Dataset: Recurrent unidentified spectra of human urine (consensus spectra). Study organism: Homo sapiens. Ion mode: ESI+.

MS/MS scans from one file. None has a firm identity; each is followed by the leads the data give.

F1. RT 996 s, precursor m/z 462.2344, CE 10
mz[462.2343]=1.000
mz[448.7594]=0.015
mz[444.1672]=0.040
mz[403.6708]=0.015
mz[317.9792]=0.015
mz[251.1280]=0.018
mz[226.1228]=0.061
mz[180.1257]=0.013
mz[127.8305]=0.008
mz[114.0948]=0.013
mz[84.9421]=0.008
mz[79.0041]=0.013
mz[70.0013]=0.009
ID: Ion formula probably C21H36NO10+. This scan alone may not settle the call.

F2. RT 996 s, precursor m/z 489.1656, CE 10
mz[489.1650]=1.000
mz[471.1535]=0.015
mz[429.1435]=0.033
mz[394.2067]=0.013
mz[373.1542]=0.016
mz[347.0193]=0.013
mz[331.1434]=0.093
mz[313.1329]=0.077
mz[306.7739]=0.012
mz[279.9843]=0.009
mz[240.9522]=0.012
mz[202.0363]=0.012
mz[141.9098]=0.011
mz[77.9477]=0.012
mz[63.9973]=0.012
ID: Precursor loses C2H4O2 to 429.1435, C6H8O6 to 313.1329. Ranked ion formulas (unconfirmed): C19H29N4O9S+ (56% of fragment height).

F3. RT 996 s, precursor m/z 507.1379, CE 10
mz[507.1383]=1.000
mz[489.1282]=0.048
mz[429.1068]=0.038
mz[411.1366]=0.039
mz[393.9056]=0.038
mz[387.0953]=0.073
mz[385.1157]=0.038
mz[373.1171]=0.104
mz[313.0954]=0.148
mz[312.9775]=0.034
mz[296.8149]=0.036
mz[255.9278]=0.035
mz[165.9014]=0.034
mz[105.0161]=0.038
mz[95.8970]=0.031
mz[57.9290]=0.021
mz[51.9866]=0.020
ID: Precursor loses H2O to 489.1282.

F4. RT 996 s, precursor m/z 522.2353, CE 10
mz[522.2341]=0.283 (C26H36NO10+ precursor)
mz[486.7007]=0.042
mz[446.6619]=0.041
mz[409.1877]=0.036
mz[351.2273]=0.041
mz[346.2264]=0.039
mz[346.2017]=1.000 (C20H28NO4+)
mz[328.1571]=0.037
mz[311.0351]=0.037
mz[214.2267]=0.038
mz[160.0681]=0.036
mz[84.0149]=0.033
ID: Ion formula probably C26H36NO10+. This scan alone may not settle the call. (p = 0.79)

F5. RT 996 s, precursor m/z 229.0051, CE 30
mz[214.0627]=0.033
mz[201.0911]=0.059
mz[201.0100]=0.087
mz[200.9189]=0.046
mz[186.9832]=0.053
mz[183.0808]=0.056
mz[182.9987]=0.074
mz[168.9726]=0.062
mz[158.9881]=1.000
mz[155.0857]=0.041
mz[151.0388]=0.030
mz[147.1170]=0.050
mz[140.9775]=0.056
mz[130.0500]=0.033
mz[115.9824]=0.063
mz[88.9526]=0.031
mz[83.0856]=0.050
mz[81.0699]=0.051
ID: No confident match or formula.

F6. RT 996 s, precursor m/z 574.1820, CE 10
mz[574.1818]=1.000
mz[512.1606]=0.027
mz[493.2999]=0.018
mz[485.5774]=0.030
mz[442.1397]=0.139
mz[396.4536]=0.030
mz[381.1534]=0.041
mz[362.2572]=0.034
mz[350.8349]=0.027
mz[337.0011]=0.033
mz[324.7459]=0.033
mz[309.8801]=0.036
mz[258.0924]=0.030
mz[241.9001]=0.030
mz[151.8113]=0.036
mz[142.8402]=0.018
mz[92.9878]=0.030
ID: Composition C22H32N5O11S+; not identified further. This scan alone may not settle the call.

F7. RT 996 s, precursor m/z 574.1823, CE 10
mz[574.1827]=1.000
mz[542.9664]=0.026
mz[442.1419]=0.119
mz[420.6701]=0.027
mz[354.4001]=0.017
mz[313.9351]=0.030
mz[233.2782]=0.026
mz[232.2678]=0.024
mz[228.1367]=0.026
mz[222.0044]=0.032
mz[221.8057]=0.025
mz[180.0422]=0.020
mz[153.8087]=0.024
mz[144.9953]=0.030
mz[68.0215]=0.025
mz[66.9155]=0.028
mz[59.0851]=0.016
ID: Composition C22H32N5O11S+; not identified further. This scan alone may not settle the call.

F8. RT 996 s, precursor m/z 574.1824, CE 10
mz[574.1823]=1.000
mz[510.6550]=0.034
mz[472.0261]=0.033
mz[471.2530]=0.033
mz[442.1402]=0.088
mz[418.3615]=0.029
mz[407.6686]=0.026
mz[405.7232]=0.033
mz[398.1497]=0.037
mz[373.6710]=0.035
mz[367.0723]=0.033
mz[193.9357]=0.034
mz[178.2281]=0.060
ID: Composition C22H32N5O11S+; not identified further. This scan alone may not settle the call.

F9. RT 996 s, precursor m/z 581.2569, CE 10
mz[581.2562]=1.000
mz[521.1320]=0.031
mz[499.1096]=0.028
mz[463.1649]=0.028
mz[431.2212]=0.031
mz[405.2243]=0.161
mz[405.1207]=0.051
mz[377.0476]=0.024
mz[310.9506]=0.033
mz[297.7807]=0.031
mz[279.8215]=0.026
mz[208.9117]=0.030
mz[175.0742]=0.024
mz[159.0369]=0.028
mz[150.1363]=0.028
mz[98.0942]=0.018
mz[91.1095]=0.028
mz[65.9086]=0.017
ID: Ion formula probably C27H42NaO12+. This scan alone may not settle the call.

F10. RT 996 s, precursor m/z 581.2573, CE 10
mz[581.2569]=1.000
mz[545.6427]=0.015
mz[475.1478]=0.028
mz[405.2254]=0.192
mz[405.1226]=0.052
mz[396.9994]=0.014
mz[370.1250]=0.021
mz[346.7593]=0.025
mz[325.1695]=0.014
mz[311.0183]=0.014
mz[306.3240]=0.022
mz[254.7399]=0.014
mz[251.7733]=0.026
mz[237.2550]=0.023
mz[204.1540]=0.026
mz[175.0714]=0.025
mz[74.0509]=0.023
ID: Ion formula probably C27H42NaO12+. This scan alone may not settle the call.

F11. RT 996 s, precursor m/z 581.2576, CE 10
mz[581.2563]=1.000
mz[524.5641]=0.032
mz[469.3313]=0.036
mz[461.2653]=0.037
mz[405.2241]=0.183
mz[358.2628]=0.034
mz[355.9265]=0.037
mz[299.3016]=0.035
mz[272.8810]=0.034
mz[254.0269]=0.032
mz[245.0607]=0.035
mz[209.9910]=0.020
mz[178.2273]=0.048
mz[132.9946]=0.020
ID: Ion formula probably C27H42NaO12+. This scan alone may not settle the call.

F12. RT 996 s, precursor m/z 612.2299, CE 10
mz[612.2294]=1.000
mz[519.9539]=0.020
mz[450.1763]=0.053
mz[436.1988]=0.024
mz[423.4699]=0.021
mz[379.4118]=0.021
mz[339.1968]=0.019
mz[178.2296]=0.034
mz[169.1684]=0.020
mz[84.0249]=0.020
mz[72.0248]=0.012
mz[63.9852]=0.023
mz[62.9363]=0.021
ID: Composition C28H38NO14+; not identified further. This scan alone may not settle the call.

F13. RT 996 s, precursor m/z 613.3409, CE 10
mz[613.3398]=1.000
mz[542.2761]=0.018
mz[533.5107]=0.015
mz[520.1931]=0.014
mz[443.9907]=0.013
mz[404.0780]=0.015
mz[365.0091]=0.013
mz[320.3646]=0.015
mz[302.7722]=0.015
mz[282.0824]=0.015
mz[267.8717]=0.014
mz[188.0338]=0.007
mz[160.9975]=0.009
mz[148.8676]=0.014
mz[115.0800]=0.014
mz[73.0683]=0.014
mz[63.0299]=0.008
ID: Ion formula probably C26H54NaO14+. Another ion of the same compound would help confirm this.

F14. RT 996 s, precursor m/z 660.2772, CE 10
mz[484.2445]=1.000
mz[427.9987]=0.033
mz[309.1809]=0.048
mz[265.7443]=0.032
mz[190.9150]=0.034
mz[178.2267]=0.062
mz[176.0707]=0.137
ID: Precursor loses C6H8O6 to 484.2445. Ranked ion formulas (unconfirmed): C32H42N3O12+ (51% of fragment height).

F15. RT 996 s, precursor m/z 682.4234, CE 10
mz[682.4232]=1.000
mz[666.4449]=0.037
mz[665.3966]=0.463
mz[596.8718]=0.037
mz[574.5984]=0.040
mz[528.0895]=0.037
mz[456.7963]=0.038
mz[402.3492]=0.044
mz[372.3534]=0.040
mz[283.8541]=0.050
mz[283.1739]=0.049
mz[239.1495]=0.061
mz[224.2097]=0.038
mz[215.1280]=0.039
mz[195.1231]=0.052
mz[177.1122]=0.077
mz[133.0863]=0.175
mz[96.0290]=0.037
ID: Precursor loses NH3 to 665.3966. By mass alone: 133.0863 C6H13O3+. Commonly read as 133.0863 (polyethylene glycol unit), though other structures fit. Ranked ion formulas (unconfirmed): C34H65KN3O6S+ (67% of fragment height).

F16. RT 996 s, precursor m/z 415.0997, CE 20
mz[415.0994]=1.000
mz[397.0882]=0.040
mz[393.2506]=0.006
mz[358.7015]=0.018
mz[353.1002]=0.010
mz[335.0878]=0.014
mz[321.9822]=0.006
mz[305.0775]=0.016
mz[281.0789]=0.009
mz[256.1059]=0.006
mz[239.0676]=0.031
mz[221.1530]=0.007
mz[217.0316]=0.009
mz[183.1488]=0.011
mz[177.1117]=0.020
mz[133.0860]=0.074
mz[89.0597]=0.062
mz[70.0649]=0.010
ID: Precursor loses H2O to 397.0882, C6H8O6 to 239.0676. By mass alone: 133.0860 C6H13O3+, 89.0597 C4H9O2+, 70.0649 C4H8N+. Commonly read as 133.0860 (polyethylene glycol unit), 89.0597 (polyethylene glycol unit), though other structures fit. Ranked ion formulas (unconfirmed): C17H23N2O6S2+ (69% of fragment height).

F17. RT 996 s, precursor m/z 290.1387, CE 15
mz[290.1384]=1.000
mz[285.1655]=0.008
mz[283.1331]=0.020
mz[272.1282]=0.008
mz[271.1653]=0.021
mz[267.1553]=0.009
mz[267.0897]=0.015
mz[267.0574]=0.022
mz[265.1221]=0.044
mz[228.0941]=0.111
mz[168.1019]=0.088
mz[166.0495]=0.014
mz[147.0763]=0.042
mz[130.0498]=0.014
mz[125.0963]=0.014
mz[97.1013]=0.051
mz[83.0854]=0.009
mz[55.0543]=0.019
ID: C16H20NO4+; most likely C16H19NO4 as [M+H]+. No structure assigned.

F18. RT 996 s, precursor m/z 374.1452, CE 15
mz[351.1039]=0.143
mz[333.0927]=0.080
mz[307.1144]=0.046
mz[181.0863]=1.000 (C10H13O3+)
ID: C16H24NO9+; most likely C16H20O9 as [M+NH4]+. No structure assigned. This scan alone may not settle the call. (p = 0.91)

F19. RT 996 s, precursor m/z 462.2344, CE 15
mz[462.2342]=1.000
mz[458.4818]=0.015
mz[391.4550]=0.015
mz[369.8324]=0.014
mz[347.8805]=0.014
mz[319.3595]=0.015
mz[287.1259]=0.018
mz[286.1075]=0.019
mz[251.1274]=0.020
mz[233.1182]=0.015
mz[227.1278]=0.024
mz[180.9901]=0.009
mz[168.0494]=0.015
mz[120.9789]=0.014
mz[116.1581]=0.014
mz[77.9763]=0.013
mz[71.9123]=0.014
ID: Composition C21H36NO10+; not identified further. This scan alone may not settle the call.

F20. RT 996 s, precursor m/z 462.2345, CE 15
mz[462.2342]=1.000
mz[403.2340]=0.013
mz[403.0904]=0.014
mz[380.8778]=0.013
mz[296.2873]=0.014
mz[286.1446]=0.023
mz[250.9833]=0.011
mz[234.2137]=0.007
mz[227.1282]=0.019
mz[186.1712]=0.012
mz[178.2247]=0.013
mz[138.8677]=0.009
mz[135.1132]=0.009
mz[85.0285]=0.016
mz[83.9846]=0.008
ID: Composition C21H36NO10+; not identified further. This scan alone may not settle the call.

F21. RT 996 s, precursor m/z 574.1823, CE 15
mz[574.1820]=1.000 (C22H32N5O11S+ precursor)
mz[548.2332]=0.022
mz[494.2329]=0.021
mz[458.4371]=0.022
mz[442.1397]=0.468 (C17H24N5O7S+)
mz[413.4382]=0.022
mz[398.1495]=0.084 (C16H24N5O5S+)
mz[343.8115]=0.022
mz[266.1074]=0.115 (C11H16N5OS+)
mz[253.2832]=0.021
mz[172.1262]=0.021
mz[133.8882]=0.023
mz[86.9201]=0.022
mz[78.0967]=0.023
ID: C22H32N5O11S+; most likely C22H31N5O11S as [M+H]+. No structure assigned. Likely class: Purine nucleosides. This scan alone may not settle the call. (p = 0.91)

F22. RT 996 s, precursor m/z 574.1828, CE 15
mz[574.1824]=1.000 (C22H32N5O11S+ precursor)
mz[533.4199]=0.054
mz[488.9075]=0.046
mz[487.2657]=0.050
mz[467.5112]=0.046
mz[462.6948]=0.051
mz[442.1401]=0.488 (C17H24N5O7S+)
mz[398.1488]=0.102
mz[388.0331]=0.035 (C14H14NO10S+)
mz[343.9627]=0.027
mz[312.0993]=0.056
mz[266.1070]=0.093
mz[259.7232]=0.040
mz[210.9761]=0.045
mz[178.2254]=0.088
mz[132.9868]=0.034
mz[132.1119]=0.047
ID: C22H32N5O11S+; most likely C22H31N5O11S as [M+H]+. No structure assigned. This scan alone may not settle the call. (p = 0.86)

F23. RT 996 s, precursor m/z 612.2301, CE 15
mz[612.2283]=1.000 (C28H38NO14+ precursor)
mz[450.1763]=0.410 (C22H28NO9+)
mz[447.4621]=0.042
mz[436.1946]=0.247 (C19H32O11+•)
mz[385.7147]=0.044
mz[353.3449]=0.037
mz[274.1439]=0.112 (C16H20NO3+)
mz[214.1267]=0.037
mz[213.1230]=0.054
mz[196.1770]=0.037
mz[145.1222]=0.022 (C8H17O2+)
mz[115.1179]=0.038
mz[100.9829]=0.033
mz[95.1172]=0.021
mz[87.8790]=0.021
mz[86.8643]=0.019
ID: C28H38NO14+; most likely C28H37NO14 as [M+H]+. No structure assigned. This scan alone may not settle the call. (p = 0.90)

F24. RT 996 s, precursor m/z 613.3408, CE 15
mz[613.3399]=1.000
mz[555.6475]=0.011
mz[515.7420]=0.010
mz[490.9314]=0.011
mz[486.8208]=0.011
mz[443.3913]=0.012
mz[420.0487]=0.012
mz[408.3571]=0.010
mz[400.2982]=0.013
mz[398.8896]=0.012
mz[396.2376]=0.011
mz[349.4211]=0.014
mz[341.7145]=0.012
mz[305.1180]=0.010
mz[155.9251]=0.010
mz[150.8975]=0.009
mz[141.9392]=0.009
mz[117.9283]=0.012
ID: Composition C26H54NaO14+; not identified further. Another ion of the same compound would help confirm this.

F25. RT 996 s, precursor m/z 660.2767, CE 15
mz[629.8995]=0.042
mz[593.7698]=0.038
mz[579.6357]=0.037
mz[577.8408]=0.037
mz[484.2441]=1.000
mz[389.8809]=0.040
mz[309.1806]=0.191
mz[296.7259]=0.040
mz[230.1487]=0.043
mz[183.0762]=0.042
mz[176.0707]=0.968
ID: Precursor loses C6H8O6 to 484.2441. Ranked ion formulas (unconfirmed): C32H42N3O12+ (61% of fragment height).
